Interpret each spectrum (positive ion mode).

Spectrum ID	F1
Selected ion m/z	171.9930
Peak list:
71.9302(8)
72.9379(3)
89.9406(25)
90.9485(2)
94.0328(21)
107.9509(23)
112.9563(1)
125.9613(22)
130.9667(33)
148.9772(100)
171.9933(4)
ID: Likely inorganic or metal-containing ion. Estimated probability 0.80. Observed at 243 s.

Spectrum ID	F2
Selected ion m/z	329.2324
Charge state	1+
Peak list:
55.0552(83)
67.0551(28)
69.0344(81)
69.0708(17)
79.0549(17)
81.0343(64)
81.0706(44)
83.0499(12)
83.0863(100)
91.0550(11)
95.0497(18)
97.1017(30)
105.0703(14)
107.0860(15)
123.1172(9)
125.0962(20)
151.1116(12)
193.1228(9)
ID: C18H33O5+; most likely C18H32O5 as [M+H]+. No structure assigned. Estimated probability 0.78. Observed at 251 s.
Peak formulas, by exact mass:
  151.1116 C10H15O+
  125.0962 C8H13O+
  123.1172 C9H15+
  107.0860 C8H11+
  105.0703 C8H9+
  97.1017 C7H13+
  95.0497 C6H7O+
  91.0550 C7H7+
  83.0863 C6H11+
  83.0499 C5H7O+
  81.0706 C6H9+
  81.0343 C5H5O+
  79.0549 C6H7+
  69.0708 C5H9+
  69.0344 C4H5O+
  67.0551 C5H7+
  55.0552 C4H7+

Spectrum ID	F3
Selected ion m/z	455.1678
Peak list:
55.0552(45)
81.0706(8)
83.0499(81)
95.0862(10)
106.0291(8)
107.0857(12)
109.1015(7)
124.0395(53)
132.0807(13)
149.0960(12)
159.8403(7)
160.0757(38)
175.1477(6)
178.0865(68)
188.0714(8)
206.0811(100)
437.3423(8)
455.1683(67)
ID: Fragments with one fitting formula: 132.0807 C9H10N+, 109.1015 C8H13+, 107.0857 C8H11+, 95.0862 C7H11+, 83.0499 C5H7O+, 81.0706 C6H9+. Observed at 257 s.

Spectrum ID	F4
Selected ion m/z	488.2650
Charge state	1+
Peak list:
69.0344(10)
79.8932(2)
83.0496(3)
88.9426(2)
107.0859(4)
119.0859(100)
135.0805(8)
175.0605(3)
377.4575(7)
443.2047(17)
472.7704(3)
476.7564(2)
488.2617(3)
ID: Candidate ion formulas, none certain: C27H38NO7+ (score 0.60, explains 62%). If C27H38NO7+: assigned ions: 135.0805 C9H11O+, 119.0859 C9H11+, 107.0859 C8H11+, 69.0344 C4H5O+. Observed at 259 s.

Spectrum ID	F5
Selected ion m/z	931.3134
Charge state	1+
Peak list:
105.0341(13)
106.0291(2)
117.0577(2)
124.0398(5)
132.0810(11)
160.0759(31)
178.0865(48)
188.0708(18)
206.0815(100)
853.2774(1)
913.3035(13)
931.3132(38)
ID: Mass differences fit H2O to 913.3035. Fragments with one fitting formula: 132.0810 C9H10N+, 124.0398 C6H6NO2+. Observed at 261 s.

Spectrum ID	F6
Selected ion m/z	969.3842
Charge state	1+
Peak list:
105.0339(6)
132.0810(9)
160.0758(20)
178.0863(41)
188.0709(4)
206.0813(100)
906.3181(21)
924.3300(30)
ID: Mass differences fit C2H7N to 924.3300. Fragments with one fitting formula: 132.0810 C9H10N+. Observed at 263 s.

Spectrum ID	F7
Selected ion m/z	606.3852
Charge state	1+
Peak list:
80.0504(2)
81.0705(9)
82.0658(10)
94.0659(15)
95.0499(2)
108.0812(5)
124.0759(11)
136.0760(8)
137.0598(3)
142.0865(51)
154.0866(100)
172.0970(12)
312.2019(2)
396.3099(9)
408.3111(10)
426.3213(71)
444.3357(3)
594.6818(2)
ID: Mass differences fit C6H12O6 to 426.3213. Candidate ion formulas, none certain: C30H56NO11+ (score 0.66, explains 87%). If C30H56NO11+: main product ions: 426.3213 C24H44NO5+, 408.3111 C24H42NO4+, 172.0970 C8H14NO3+, 154.0866 C8H12NO2+, 81.0705 C6H9+. Observed at 263 s.

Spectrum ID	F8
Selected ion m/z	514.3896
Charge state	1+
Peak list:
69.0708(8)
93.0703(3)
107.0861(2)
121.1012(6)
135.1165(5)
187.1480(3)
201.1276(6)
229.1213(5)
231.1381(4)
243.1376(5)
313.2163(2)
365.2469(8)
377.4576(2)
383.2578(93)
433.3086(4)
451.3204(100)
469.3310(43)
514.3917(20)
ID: Best ion formula, uncertain: C32H52NO4+. Estimated probability 0.59. Observed at 265 s.
Peak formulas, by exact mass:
  514.3917 C32H52NO4+ (precursor)
  469.3310 C30H45O4+ (C2H7N lost)
  451.3204 C30H43O3+ (C2H9NO lost)
  383.2578 C25H35O3+
  201.1276 C14H17O+
  135.1165 C10H15+
  121.1012 C9H13+
  69.0708 C5H9+

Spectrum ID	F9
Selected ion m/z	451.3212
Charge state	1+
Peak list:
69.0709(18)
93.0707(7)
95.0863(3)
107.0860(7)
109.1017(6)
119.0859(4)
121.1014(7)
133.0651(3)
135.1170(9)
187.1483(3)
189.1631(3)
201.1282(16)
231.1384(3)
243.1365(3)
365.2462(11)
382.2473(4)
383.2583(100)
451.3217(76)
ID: Best ion formula, uncertain: C30H43O3+. Estimated probability 0.74. Observed at 266 s.
Peak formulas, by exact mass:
  451.3217 C30H43O3+ (precursor)
  383.2583 C25H35O3+ (C5H8 lost)
  201.1282 C14H17O+
  135.1170 C10H15+
  121.1014 C9H13+
  109.1017 C8H13+
  107.0860 C8H11+
  93.0707 C7H9+
  69.0709 C5H9+

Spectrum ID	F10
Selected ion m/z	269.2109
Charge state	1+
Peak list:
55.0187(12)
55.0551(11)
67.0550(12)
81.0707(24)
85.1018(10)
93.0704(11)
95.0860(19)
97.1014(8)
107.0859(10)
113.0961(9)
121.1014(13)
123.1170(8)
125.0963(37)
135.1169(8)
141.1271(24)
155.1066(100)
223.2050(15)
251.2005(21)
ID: A weak lead: FA 16:2;O, C16H28O3, [M+H]+. Estimated probability 0.55. Observed at 266 s.
Peak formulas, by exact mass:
  251.2005 C16H27O2+ (H2O lost)
  155.1066 C9H15O2+
  141.1271 C9H17O+
  135.1169 C10H15+
  125.0963 C8H13O+
  123.1170 C9H15+
  121.1014 C9H13+
  113.0961 C7H13O+
  107.0859 C8H11+
  97.1014 C7H13+
  95.0860 C7H11+
  93.0704 C7H9+
  85.1018 C6H13+
  81.0707 C6H9+
  67.0550 C5H7+
  55.0551 C4H7+
  55.0187 C3H3O+

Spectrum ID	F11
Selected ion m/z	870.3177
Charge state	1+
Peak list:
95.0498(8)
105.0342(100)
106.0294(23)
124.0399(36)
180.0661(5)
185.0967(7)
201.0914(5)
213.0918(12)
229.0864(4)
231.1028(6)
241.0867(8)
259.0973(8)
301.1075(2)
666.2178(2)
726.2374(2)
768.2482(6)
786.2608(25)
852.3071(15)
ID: C43H52NO18+; most likely C43H51NO18 as [M+H]+. No structure assigned. Estimated probability 0.71. Observed at 270 s.
Peak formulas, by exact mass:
  852.3071 C43H50NO17+ (H2O lost)
  786.2608 C38H44NO17+ (C5H8O lost)
  259.0973 C15H15O4+
  241.0867 C15H13O3+
  231.1028 C14H15O3+
  229.0864 C14H13O3+
  213.0918 C14H13O2+
  201.0914 C13H13O2+
  185.0967 C13H13O+
  180.0661 C9H10NO3+
  124.0399 C6H6NO2+
  106.0294 C6H4NO+
  105.0342 C7H5O+
  95.0498 C6H7O+

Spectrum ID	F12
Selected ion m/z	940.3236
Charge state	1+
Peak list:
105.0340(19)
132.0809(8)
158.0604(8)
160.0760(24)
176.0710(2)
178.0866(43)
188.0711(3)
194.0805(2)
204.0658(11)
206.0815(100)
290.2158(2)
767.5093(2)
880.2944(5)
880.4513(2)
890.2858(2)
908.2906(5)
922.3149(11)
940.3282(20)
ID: Mass differences fit H2O to 922.3149. Fragments with one fitting formula: 132.0809 C9H10N+. Observed at 271 s.

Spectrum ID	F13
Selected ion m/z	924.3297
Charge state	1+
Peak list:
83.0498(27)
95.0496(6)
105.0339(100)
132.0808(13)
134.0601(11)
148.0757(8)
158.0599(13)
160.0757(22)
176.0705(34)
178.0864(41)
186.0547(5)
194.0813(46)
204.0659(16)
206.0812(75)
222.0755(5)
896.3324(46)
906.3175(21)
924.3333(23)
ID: Fragments with one fitting formula: 132.0808 C9H10N+, 95.0496 C6H7O+, 83.0498 C5H7O+. Observed at 273 s.

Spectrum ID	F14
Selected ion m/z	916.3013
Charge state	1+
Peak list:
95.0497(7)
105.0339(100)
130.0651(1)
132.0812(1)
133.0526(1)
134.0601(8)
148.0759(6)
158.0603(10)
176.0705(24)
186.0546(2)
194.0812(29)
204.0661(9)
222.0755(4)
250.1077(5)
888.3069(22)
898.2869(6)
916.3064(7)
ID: Mass differences fit CO to 888.3069. Fragments with one fitting formula: 95.0497 C6H7O+. Observed at 273 s.

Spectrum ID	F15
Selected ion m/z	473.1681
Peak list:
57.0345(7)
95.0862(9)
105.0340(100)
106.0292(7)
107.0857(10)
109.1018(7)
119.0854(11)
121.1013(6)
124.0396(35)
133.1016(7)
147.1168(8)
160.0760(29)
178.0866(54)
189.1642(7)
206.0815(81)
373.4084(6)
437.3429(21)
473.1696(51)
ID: Fragments with one fitting formula: 147.1168 C11H15+, 133.1016 C10H13+, 124.0396 C6H6NO2+, 121.1013 C9H13+, 119.0854 C9H11+, 109.1018 C8H13+, 107.0857 C8H11+, 95.0862 C7H11+. Observed at 274 s.

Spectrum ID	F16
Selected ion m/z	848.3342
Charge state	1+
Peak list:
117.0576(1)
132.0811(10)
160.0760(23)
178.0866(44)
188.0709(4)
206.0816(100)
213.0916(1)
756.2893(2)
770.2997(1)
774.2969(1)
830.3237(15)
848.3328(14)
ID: Mass differences fit H2O to 830.3237. Fragments with one fitting formula: 132.0811 C9H10N+. Observed at 275 s.

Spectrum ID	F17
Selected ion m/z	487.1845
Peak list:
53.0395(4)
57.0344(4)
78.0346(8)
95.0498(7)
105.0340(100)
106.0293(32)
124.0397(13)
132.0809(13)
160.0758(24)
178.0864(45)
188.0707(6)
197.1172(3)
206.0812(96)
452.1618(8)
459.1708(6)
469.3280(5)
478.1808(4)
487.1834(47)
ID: Fragments with one fitting formula: 132.0809 C9H10N+, 124.0397 C6H6NO2+, 95.0498 C6H7O+, 78.0346 C5H4N+. Observed at 287 s.

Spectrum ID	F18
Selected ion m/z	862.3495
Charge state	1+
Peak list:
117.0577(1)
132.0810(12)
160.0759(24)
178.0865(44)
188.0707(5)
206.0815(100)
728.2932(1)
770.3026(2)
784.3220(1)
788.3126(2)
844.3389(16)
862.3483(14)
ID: Mass differences fit H2O to 844.3389. Fragments with one fitting formula: 132.0810 C9H10N+. Observed at 290 s.

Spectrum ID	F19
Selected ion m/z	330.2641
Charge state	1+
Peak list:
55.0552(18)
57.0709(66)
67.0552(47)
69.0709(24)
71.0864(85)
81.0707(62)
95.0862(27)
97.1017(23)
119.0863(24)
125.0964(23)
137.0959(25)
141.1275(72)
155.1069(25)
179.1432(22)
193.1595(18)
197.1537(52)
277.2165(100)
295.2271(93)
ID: C18H36NO4+; most likely C18H32O4 as [M+NH4]+. No structure assigned. Estimated probability 0.82. Observed at 290 s.
Peak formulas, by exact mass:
  295.2271 C18H31O3+ (H2O + NH3 lost)
  277.2165 C18H29O2+ (2 H2O + NH3 lost)
  197.1537 C12H21O2+
  179.1432 C12H19O+
  155.1069 C9H15O2+
  141.1275 C9H17O+
  137.0959 C9H13O+
  125.0964 C8H13O+
  119.0863 C9H11+
  97.1017 C7H13+
  95.0862 C7H11+
  81.0707 C6H9+
  71.0864 C5H11+
  69.0709 C5H9+
  67.0552 C5H7+
  57.0709 C4H9+
  55.0552 C4H7+

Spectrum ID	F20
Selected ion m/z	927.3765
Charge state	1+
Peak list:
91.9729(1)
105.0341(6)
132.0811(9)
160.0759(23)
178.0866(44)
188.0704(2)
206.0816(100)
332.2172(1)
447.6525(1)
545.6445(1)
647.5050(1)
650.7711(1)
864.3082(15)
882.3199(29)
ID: Mass differences fit C2H7N to 882.3199. Fragments with one fitting formula: 132.0811 C9H10N+. Observed at 292 s.

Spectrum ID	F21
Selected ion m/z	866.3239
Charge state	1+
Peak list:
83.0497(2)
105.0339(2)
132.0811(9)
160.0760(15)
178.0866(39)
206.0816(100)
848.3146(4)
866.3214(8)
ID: Best ion formula, uncertain: C44H52NO17+. Estimated probability 0.71. Observed at 293 s.
Peak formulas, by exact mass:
  866.3214 C44H52NO17+ (precursor)
  848.3146 C44H50NO16+ (H2O lost)
  206.0816 C11H12NO3+
  178.0866 C10H12NO2+
  160.0760 C10H10NO+
  132.0811 C9H10N+

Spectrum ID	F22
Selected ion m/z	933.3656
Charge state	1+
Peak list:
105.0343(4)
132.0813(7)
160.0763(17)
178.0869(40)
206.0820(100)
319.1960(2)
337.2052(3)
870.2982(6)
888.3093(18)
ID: Mass differences fit C2H7N to 888.3093. Fragments with one fitting formula: 132.0813 C9H10N+. Observed at 297 s.

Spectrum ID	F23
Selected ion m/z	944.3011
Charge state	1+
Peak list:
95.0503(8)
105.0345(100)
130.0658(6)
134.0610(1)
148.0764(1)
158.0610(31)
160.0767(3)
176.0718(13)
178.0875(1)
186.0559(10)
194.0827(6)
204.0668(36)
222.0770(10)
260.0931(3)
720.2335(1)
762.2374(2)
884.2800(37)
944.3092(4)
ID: Mass differences fit C2H4O2 to 884.2800. Fragments with one fitting formula: 130.0658 C9H8N+. Observed at 297 s.

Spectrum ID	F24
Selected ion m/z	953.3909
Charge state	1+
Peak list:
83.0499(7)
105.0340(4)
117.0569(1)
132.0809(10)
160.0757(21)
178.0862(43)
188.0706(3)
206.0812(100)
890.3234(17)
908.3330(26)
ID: Mass differences fit C2H7N to 908.3330. Fragments with one fitting formula: 132.0809 C9H10N+, 83.0499 C5H7O+. Observed at 299 s.

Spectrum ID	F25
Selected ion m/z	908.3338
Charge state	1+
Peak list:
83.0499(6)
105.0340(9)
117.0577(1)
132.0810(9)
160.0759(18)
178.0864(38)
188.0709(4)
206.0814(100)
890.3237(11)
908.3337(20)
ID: Mass differences fit H2O to 890.3237. Fragments with one fitting formula: 132.0810 C9H10N+, 83.0499 C5H7O+. Observed at 301 s.

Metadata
Organism or sample type: Carissa bispinosa
MS platform: Q Exactive
Preparation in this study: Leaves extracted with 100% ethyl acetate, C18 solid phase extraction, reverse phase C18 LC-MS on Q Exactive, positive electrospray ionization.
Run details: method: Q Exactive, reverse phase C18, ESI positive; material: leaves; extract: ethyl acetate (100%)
Study: sdiv ecometabolomics toydataset
Accession: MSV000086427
